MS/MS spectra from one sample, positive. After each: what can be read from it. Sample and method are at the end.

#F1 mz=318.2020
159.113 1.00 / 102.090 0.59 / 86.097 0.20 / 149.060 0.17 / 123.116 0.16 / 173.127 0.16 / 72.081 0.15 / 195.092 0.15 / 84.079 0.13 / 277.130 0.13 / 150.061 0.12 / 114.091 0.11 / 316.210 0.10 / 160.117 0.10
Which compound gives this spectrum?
Likely formula C14H27N3O5 ([M+H]+, ion C14H28N3O5+). This scan alone may not settle the call. Confidence 0.91. RT 2.5 min.
Peak formulas, by exact mass: m/z 173.127 C8H17N2O2+ | m/z 159.113 C7H15N2O2+ | m/z 149.060 C9H9O2+ | m/z 123.116 C9H15+ | m/z 114.091 C6H12NO+ | m/z 102.090 C5H12NO+ | m/z 86.097 C5H12N+ | m/z 72.081 C4H10N+
Ranked candidates for C14H27N3O5 [M+H]+: 0.07 Ser-Val-Leu, CC(C)CC(NC(=O)C(NC(=O)C(N)CO)C(C)C)C(=O)O | 0.05 Ser-Val-Ile, CCC(C)C(NC(=O)C(NC(=O)C(N)CO)C(C)C)C(=O)O | 0.03 Ser-Leu-Val, CC(C)CC(NC(=O)C(N)CO)C(=O)NC(C(=O)O)C(C)C | 0.85 not listed

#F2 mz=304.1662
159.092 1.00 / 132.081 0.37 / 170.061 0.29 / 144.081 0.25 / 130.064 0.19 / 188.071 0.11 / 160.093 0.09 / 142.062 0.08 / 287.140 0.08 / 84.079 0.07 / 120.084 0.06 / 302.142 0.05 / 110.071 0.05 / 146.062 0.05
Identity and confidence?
[M+H]+ of C16H21N3O3; probably tryptophylvaline, CC(C)C(NC(=O)C(N)Cc1c[nH]c2ccccc12)C(=O)O or a near isomer. Likely class: Carboxylic acids and derivatives. Confidence 0.71. RT 2.7 min.
Peak formulas, by exact mass: m/z 287.140 C16H19N2O3+ (NH3 lost) | m/z 159.092 C10H11N2+ | m/z 144.081 C10H10N+ | m/z 132.081 C9H10N+ | m/z 130.064 C9H8N+ | m/z 110.071 C5H8N3+
Ranked candidates for C16H21N3O3 [M+H]+: 0.71 tryptophylvaline, CC(C)C(NC(=O)C(N)Cc1c[nH]c2ccccc12)C(=O)O | 0.29 not listed

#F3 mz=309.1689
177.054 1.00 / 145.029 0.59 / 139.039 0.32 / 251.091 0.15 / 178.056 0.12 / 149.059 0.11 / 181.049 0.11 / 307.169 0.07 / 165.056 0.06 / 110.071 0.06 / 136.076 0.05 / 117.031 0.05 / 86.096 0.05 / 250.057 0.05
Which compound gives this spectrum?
By mass alone: 139.039 C7H7O3+, 136.076 C8H10NO+, 110.071 C5H8N3+. Tentative formulas, best first: C17H25O5+ (score 0.25, explains 54%). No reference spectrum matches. RT 2.8 min.

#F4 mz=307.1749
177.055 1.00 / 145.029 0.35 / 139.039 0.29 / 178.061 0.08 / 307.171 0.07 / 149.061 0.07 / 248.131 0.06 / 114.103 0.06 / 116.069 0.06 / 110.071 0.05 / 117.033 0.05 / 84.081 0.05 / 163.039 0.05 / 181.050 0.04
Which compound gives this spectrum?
Tentatively Feruloyl agmatine, COc1cc(C=CC(=O)NCCCCNC(=N)N)ccc1O or a related isomer (C15H22N4O3, [M+H]+). Likely class: Cinnamic acids and derivatives. Confidence 0.69. RT 2.8 min.
Peak formulas, by exact mass: m/z 177.055 C10H9O3+ | m/z 163.039 C9H7O3+ | m/z 145.029 C9H5O2+ | m/z 139.039 C7H7O3+ | m/z 117.033 C8H5O+ | m/z 114.103 C5H12N3+ | m/z 110.071 C5H8N3+ | m/z 84.081 C5H10N+
Ranked candidates for C15H22N4O3 [M+H]+: 0.47 Feruloyl agmatine, COc1cc(C=CC(=O)NCCCCNC(=N)N)ccc1O | 0.03 COc1cc(C=CC(=O)NC(N)=NCCCCN)ccc1O | 0.50 not listed

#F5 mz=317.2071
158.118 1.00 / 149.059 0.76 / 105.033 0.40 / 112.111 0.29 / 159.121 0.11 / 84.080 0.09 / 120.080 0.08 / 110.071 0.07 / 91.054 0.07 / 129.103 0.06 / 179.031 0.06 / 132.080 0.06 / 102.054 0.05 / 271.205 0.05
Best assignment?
By mass alone: 158.118 C8H16NO2+, 110.071 C5H8N3+, 102.054 C4H8NO2+, 91.054 C7H7+, 84.080 C5H10N+. Formula: undetermined. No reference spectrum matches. RT 2.8 min.

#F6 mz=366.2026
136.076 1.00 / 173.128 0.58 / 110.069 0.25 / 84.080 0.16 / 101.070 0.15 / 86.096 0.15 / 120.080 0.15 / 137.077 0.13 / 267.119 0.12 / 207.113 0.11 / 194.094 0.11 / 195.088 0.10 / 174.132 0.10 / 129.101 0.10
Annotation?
Likely formula C18H27N3O5 ([M+H]+, ion C18H28N3O5+). Confidence 0.95. RT 2.8 min.
Peak formulas, by exact mass: m/z 207.113 C11H15N2O2+ | m/z 195.088 C10H13NO3+• | m/z 194.094 C11H14O3+• | m/z 173.128 C8H17N2O2+ | m/z 136.076 C8H10NO+ | m/z 129.101 C6H13N2O+ | m/z 120.080 C8H10N+ | m/z 101.070 C4H9N2O+ | m/z 86.096 C5H12N+ | m/z 84.080 C5H10N+
Ranked candidates for C18H27N3O5 [M+H]+: 0.05 Ala-Tyr-Leu, CC(C)CC(NC(=O)C(Cc1ccc(O)cc1)NC(=O)C(C)N)C(=O)O | 0.04 Ala-Tyr-Ile, CCC(C)C(NC(=O)C(Cc1ccc(O)cc1)NC(=O)C(C)N)C(=O)O | 0.04 Tyr-Ala-Leu, CC(C)CC(NC(=O)C(C)NC(=O)C(N)Cc1ccc(O)cc1)C(=O)O | 0.87 not listed

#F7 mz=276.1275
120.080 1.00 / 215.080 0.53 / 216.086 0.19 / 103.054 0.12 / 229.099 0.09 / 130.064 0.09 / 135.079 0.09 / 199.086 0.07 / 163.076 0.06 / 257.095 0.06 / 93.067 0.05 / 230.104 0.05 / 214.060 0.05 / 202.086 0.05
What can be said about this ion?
By mass alone: 120.080 C8H10N+, 103.054 C8H7+. Formula: undetermined. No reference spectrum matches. RT 2.8 min.

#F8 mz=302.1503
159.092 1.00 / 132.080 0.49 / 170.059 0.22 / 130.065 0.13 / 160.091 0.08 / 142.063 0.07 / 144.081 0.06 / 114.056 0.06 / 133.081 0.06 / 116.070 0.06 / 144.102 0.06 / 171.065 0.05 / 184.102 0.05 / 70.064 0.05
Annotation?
[M+H]+ of C16H19N3O3; probably trp-pro, NC(Cc1c[nH]c2ccccc12)C(=O)N1CCCC1C(=O)O or a near isomer. Confidence 0.83. RT 2.9 min.
Peak formulas, by exact mass: m/z 170.059 C11H8NO+ | m/z 159.092 C10H11N2+ | m/z 144.102 C7H14NO2+ | m/z 144.081 C10H10N+ | m/z 132.080 C9H10N+ | m/z 130.065 C9H8N+ | m/z 116.070 C5H10NO2+ | m/z 70.064 C4H8N+
Ranked candidates for C16H19N3O3 [M+H]+: 0.83 trp-pro, NC(Cc1c[nH]c2ccccc12)C(=O)N1CCCC1C(=O)O | 0.17 not listed

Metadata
Organism or sample type: Homo sapiens
Mass spectrometer: maXis
Preparation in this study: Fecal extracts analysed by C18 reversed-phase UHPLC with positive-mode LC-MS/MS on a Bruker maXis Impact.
Treatment: ketone supplementation with ketogenic diet
Method: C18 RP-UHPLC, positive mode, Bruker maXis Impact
Time: post supplementation
Material: feces
Dataset: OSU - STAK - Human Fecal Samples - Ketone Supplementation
Tags: fecal, ketone, human
MassIVE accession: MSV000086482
